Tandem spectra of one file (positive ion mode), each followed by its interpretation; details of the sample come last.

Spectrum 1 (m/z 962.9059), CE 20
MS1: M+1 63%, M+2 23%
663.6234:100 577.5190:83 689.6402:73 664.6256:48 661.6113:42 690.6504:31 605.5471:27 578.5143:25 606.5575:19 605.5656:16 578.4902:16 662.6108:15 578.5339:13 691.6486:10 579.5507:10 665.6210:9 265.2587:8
Ion formula C61H120NO6+; adduct and structure open. Class: Glycerolipids. Estimated probability 1.00. Observed at 11.2 min.
Annotated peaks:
577.5190: C37H69O4+
578.4902: C36H66O5+•
578.5143: C36H68NO4+
605.5471: C39H73O4+
661.6113: C43H81O4+
662.6108: C42H80NO4+
689.6402: C45H85O4+

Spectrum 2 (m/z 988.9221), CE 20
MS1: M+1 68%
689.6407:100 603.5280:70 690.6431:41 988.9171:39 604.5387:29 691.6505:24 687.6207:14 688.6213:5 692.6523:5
Ion formula C63H122NO6+; adduct and structure open. Class: Glycerolipids. A better scan would help confirm this. Estimated probability 0.96. Observed at 11.3 min.
Annotated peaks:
689.6407: C45H85O4+
988.9171: precursor

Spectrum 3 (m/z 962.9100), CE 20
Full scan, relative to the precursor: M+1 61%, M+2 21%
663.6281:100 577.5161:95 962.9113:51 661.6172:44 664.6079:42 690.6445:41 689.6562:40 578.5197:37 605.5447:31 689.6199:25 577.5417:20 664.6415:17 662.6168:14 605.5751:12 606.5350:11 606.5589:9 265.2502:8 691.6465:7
Ion formula C61H120NO6+; adduct and structure open. Class: Glycerolipids. A better scan would help confirm this. Estimated probability 0.93. Observed at 11.3 min.
Annotated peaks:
577.5161: C37H69O4+
661.6172: C43H81O4+
663.6281: C43H83O4+
962.9113: precursor

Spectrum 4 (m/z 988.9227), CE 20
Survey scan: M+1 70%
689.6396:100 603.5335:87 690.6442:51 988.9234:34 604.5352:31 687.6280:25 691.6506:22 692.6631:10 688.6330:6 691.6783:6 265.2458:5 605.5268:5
Ion formula C63H122NO6+; adduct and structure open. A better scan would help confirm this. Observed at 11.3 min.

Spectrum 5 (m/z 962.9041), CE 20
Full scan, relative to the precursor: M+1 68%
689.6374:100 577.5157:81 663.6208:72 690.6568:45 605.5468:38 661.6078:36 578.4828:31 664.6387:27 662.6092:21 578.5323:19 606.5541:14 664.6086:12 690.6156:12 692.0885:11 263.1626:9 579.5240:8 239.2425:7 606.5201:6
Ion formula C61H120NO6+; adduct and structure open. A better scan would help confirm this. Observed at 11.3 min.

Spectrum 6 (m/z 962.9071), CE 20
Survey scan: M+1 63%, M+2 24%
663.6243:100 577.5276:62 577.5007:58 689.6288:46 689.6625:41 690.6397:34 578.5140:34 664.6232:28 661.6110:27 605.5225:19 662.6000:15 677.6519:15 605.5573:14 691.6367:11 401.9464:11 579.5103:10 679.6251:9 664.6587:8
Ion formula C61H120NO6+; adduct and structure open. Observed at 11.3 min.

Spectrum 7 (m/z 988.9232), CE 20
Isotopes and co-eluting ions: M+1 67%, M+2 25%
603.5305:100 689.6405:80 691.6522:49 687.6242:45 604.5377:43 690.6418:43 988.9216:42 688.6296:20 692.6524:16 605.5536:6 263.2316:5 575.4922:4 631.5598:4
Ion formula C63H122NO6+; adduct and structure open. A better scan would help confirm this. Observed at 11.3 min.

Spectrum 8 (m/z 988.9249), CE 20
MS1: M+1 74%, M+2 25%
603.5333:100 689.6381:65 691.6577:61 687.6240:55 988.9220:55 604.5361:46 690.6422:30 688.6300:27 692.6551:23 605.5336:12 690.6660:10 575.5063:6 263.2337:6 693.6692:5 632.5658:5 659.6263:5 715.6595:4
Ion formula C63H122NO6+; adduct and structure open. A better scan would help confirm this. Observed at 11.3 min.

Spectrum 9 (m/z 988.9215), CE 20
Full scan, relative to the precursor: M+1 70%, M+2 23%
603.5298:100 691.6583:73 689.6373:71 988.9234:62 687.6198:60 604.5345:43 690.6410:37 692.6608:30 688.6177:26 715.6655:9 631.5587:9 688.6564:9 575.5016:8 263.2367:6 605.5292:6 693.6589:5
Ion formula C63H122NO6+; adduct and structure open. A better scan would help confirm this. Observed at 11.3 min.

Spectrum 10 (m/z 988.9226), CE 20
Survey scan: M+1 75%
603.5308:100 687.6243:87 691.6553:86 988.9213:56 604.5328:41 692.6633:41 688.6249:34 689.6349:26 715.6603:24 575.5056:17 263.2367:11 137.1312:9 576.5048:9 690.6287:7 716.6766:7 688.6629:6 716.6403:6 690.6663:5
Ion formula C63H122NO6+; adduct and structure open. Observed at 11.3 min.

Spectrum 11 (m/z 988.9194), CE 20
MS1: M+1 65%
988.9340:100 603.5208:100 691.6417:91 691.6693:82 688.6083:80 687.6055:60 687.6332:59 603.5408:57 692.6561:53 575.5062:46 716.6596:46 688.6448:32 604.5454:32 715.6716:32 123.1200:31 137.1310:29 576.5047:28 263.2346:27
Ion formula C63H122NO6+; adduct and structure open. Observed at 11.4 min.

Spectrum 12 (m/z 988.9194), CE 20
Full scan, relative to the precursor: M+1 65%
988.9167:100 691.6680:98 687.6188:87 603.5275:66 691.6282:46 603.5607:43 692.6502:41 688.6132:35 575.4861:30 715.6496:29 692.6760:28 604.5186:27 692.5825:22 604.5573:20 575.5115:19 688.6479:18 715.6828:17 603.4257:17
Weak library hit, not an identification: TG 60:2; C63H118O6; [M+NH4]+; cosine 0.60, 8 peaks. No confident formula. Observed at 11.4 min.

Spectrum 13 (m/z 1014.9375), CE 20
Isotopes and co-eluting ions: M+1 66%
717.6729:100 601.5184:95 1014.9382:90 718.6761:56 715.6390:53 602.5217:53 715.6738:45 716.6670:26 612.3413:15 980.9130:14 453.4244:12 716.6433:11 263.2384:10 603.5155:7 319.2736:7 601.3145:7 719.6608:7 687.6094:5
Ion C65H124NO6+, likely [M+NH4]+ of C65H120O6; structure open. Class: Glycerolipids. A better scan would help confirm this. Estimated probability 0.89. Observed at 11.4 min.
Annotated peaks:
263.2384: C18H31O+
601.5184: C39H69O4+
716.6670: C47H88O4+•
717.6729: C47H89O4+
980.9130: C65H120O5+•
1014.9382: precursor

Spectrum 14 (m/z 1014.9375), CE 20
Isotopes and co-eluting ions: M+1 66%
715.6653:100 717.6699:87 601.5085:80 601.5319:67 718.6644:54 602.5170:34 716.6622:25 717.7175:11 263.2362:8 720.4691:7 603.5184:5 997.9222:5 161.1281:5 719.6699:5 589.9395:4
Ion formula C65H124NO6+; adduct and structure open. A better scan would help confirm this. Observed at 11.4 min.

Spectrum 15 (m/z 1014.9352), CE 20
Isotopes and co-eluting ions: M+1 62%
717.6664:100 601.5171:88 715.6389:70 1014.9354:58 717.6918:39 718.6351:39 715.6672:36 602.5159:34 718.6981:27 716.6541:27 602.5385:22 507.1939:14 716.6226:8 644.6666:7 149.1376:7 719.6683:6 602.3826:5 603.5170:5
Ion formula probably C65H124NO6+. Class: Glycerolipids. Estimated probability 0.88. Observed at 11.4 min.
Annotated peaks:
601.5171: C39H69O4+
602.5159: C38H68NO4+
602.5385: C35H72NO6+
644.6666: C44H86NO+
716.6226: C45H82NO5+
716.6541: C46H86NO4+
717.6664: C46H87NO4+•
718.6351: C45H84NO5+
1014.9354: precursor

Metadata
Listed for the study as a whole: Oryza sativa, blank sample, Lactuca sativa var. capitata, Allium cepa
Mass spectrometer: Waters Xevo G2 Q-Tof
Run details: tissue: seed; organism: Glycine max
Project: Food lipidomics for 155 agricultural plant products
